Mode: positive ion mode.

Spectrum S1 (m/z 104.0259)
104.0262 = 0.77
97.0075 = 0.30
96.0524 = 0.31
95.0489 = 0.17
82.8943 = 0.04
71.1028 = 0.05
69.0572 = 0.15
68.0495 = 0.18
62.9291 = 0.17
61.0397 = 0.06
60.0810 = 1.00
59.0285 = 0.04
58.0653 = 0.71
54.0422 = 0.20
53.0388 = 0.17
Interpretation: Tentative composition C4H7ClN+. May be an in-source fragment. Eluted at 455 s.

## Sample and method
Organism or sample type: Homo sapiens
Sample metadata: material: plasma; method: LC-MS/MS positive, data-dependent MS2 setting IE2
Title: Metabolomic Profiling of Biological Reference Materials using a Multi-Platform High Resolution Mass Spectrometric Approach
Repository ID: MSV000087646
